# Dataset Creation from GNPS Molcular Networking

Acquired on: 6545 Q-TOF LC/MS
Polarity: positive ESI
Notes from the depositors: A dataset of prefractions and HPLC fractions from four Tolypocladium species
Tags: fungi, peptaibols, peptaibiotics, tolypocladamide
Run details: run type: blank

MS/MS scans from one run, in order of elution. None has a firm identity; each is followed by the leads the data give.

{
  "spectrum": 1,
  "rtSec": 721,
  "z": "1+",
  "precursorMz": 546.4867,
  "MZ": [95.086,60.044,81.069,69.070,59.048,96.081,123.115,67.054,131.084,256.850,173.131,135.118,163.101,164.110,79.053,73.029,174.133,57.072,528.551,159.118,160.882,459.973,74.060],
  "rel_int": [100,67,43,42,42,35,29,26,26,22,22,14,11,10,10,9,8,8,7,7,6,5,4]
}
Low-mass fragments fit 96.081 C6H10N+, 95.086 C7H11+, 73.029 C3H5O2+, 69.070 C5H9+, 67.054 C5H7+, 60.044 C2H6NO+.

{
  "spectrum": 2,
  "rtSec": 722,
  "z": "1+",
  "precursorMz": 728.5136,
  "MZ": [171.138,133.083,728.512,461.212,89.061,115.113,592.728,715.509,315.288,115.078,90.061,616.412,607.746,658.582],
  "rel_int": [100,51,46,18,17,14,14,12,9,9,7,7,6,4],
  "label": ["C10H19O2+","","C36H74NO13+ (precursor)","","","","","","C19H39O3+","","","","",""]
}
Ion C36H74NO13+, likely [M+NH4]+ of C36H70O13; structure open. This scan alone may not settle the call. (p = 0.91).
Possible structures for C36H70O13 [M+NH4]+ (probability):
  0.40 CCCCCCCC(=O)OCCOCCOCCOCCOCCOCCOCCOCCOCCOCCOC(=O)CCCCCCC
  0.13 CCCCCCCC(=O)OCCOCCOCCOCCOCCOCCOCCOCCOCCOCCOC(=O)C(CC)CCCC
  0.04 CCCCC(CC)C(=O)OCCOCCOCCOCCOCCOCCOCCOCCOCCOCCOC(=O)C(CC)CCCC
  0.43 other

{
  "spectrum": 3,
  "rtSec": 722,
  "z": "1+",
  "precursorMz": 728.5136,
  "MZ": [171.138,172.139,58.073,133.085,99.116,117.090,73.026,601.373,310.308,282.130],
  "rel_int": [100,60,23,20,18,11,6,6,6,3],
  "label": ["C10H19O2+","","","C6H13O3+","C7H15+","C6H13O2+","","","",""]
}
Tentatively CCCCCCCC(=O)OCCOCCOCCOCCOCCOCCOCCOCCOCCOCCOC(=O)CCCCCCC or a related isomer (C36H70O13, [M+NH4]+). (p = 0.52).
Possible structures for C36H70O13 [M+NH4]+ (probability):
  0.45 CCCCCCCC(=O)OCCOCCOCCOCCOCCOCCOCCOCCOCCOCCOC(=O)CCCCCCC
  0.15 CCCCCCCC(=O)OCCOCCOCCOCCOCCOCCOCCOCCOCCOCCOC(=O)C(CC)CCCC
  0.04 CCCCC(CC)C(=O)OCCOCCOCCOCCOCCOCCOCCOCCOCCOCCOC(=O)C(CC)CCCC
  0.36 other

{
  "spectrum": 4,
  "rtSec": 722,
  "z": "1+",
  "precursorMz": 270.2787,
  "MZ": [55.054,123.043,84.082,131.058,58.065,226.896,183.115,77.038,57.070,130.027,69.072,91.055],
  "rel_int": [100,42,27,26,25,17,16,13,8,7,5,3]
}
Ion formula probably C17H36NO+.

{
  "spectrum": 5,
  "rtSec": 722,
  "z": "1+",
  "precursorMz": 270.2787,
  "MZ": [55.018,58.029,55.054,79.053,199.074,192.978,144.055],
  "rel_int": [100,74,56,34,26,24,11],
  "label": ["C3H3O+","C2H4NO+","C4H7+","C6H7+","","",""]
}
Ion formula probably C17H36NO+. (p = 0.59)

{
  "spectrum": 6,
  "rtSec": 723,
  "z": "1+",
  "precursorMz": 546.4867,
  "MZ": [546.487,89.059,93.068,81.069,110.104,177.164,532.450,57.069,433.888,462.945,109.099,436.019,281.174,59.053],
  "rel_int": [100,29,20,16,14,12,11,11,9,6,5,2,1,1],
  "label": ["C35H64NO3+ (precursor)","","","C6H9+","","C13H21+","","C4H9+","","","","","",""]
}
Ion formula probably C35H64NO3+. This scan alone may not settle the call. (p = 0.77)

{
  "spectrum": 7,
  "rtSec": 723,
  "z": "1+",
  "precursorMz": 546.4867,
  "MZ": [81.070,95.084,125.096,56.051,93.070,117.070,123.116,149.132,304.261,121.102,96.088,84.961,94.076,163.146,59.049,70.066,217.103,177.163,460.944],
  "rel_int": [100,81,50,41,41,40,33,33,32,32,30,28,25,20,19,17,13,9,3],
  "label": ["C6H9+","C7H11+","C8H13O+","","C7H9+","C9H9+","C9H15+","C11H17+","C20H34NO+","","","","","","C3H7O+","","","C13H21+",""]
}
Ion formula probably C35H64NO3+. This scan alone may not settle the call. (p = 0.74)

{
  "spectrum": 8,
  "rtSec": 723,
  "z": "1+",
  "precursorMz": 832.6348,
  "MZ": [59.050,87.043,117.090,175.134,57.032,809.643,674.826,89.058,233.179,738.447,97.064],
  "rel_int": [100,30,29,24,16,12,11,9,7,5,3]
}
Low-mass fragments fit 87.043 C4H7O2+, 59.050 C3H7O+.

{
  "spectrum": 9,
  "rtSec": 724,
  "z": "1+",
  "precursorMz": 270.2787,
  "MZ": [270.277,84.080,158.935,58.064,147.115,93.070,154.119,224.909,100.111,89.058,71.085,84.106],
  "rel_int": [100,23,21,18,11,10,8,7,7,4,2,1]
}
Low-mass fragments fit 84.080 C5H10N+, 71.085 C5H11+, 58.064 C3H8N+.

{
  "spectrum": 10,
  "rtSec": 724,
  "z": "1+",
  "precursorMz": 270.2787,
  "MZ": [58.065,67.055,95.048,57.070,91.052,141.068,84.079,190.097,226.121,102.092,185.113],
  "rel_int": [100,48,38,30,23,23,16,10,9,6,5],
  "label": ["C3H8N+","C5H7+","","C4H9+","","","","","","C5H12NO+",""]
}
Ion formula probably C17H36NO+. (p = 0.89)

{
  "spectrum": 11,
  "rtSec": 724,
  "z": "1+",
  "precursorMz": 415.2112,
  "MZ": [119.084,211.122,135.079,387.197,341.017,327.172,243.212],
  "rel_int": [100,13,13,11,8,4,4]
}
Ion formula probably C24H31O6+.

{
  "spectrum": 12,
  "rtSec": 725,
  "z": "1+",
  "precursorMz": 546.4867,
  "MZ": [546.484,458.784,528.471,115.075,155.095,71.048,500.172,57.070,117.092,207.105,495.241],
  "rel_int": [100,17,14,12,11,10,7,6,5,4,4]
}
Ion formula probably C35H64NO3+. This scan alone may not settle the call.

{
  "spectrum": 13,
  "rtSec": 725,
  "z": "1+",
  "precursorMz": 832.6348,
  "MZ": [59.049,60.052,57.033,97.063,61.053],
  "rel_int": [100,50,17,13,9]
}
Low-mass fragments fit 59.049 C3H7O+, 57.033 C3H5O+.

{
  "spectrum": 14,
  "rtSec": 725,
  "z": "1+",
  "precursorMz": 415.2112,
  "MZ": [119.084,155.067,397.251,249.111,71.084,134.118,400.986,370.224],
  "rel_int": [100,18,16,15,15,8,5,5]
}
Ion formula probably C24H31O6+.

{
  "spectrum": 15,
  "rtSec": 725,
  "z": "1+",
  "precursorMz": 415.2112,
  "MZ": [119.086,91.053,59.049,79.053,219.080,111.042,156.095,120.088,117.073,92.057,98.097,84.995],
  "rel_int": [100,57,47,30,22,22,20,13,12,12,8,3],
  "label": ["C9H11+","C7H7+","C3H7O+","","C16H11O+","","","","","","",""]
}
Ion formula probably C24H31O6+. (p = 0.73).
Possible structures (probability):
  0.11 CCc1ccc(C2OC3COC(c4ccc(CC)cc4)OC3C(C(O)CO)O2)cc1 as [M+H]+
  0.05 Schizandrin, COc1cc2c(c(OC)c1OC)-c1c(cc(OC)c(OC)c1OC)CC(C)(O)C(C)C2 as [M+H-H2O]+
  0.84 other
